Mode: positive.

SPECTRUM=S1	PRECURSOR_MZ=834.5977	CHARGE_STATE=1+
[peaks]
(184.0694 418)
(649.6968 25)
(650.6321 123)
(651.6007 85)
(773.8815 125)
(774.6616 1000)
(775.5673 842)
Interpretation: Composition C48H85NO8P+; not identified further. This scan alone may not settle the call. tR 1183 s.

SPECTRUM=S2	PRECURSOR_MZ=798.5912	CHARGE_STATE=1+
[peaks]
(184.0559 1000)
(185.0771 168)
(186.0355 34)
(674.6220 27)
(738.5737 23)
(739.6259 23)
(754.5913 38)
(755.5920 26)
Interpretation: Best ion formula, uncertain: C45H83NO8P+. What was isolated is the M+2 isotope of that ion. tR 1188 s.

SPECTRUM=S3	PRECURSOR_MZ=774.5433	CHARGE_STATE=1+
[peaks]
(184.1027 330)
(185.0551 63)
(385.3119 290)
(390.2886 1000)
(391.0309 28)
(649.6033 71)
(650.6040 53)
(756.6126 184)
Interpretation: Composition C45H77NO7P+; not identified further. Likely class: Glycerophospholipids. This scan alone may not settle the call. Estimated probability 0.98. tR 1192 s.
Peaks:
- 385.3119 = C26H41O2+

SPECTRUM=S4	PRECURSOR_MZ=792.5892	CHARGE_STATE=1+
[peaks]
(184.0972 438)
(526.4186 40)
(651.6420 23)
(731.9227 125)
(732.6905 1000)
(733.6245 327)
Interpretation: Best ion formula, uncertain: C46H83NO7P+. Much of the strong signal is not assigned to this ion. tR 1196 s.

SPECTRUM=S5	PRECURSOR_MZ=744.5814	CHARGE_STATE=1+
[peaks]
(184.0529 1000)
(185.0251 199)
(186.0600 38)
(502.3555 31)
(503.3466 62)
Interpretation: A weak lead: PC O-34:3, C42H80NO7P, [M+H]+. What was isolated is the M+2 isotope of that ion. Estimated probability 0.54. tR 1197 s.

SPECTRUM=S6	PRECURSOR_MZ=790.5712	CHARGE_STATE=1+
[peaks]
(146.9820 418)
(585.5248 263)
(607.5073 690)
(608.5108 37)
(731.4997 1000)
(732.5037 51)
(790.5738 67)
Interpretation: Ion C44H82NNaO7P+, likely [M+Na]+ of C44H82NO7P; structure open. Estimated probability 0.75. tR 1197 s.
Peaks:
- 146.9820 = C2H5NaO4P+
- 585.5248 = C39H69O3+
- 731.4997 = C41H73NaO7P+ (C3H9N lost)
- 790.5738 = C44H82NNaO7P+ precursor

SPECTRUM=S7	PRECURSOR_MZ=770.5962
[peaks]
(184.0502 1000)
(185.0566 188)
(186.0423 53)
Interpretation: Best ion formula, uncertain: C47H80NO7+. This scan alone may not settle the call. tR 1206 s.

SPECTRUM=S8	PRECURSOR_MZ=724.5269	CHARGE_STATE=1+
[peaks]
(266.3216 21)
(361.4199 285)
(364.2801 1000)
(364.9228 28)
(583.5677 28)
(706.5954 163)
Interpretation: Best ion formula, uncertain: C41H75NO7P+. This scan alone may not settle the call. tR 1210 s.

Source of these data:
Species: Homo sapiens
MS platform: LTQ Velos ETD
Sample: clinical group: reference population, no known metabolic disease; method: LC-MS/MS lipidomics positive mode; material: blood plasma
Title: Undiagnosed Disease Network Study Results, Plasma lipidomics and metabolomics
